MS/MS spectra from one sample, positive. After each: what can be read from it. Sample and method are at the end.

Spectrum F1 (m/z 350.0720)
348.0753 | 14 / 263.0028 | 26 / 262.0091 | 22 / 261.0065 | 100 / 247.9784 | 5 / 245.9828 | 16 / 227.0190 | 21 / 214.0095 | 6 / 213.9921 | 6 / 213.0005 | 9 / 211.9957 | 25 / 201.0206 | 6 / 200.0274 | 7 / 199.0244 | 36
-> Best ion formula, uncertain: C14H22NO3S3+. What was isolated is the M+2 isotope of that ion. tR 268 s.

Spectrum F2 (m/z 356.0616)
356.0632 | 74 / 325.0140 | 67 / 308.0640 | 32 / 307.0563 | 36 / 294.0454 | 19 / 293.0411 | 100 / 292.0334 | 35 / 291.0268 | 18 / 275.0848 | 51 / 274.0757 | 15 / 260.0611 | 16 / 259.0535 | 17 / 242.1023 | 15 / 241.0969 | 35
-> Best ion formula, uncertain: C15H19N2O2S3+. What was isolated is the M+1 isotope of that ion. tR 483 s.

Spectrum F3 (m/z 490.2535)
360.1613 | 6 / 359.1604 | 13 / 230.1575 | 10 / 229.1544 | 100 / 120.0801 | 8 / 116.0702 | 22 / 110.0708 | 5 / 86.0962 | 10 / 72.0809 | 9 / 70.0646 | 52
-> Fragments with one fitting formula: 120.0801 C8H10N+, 116.0702 C5H10NO2+, 110.0708 C5H8N3+, 86.0962 C5H12N+, 72.0809 C4H10N+, 70.0646 C4H8N+. Possible markers: 70.0646 (proline immonium). Formula candidates: C25H36N3O7+, score 0.37. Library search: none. tR 462 s.

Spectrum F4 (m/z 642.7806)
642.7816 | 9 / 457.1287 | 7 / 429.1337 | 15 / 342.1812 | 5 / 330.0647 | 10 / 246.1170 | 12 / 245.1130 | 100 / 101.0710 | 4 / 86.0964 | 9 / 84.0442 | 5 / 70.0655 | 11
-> Fragments with one fitting formula: 86.0964 C5H12N+, 70.0655 C4H8N+. No confident formula. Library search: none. tR 641 s.

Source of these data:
Species: Burkholderia
MS platform: impact
Strain: Burkholderia cenocepacia J2315
Medium: LB
Time: 24 h
Extract: solid-phase extraction
Title: Burkholderia trimethoprim LB
Keywords: Burkholderia, Trimethoprim
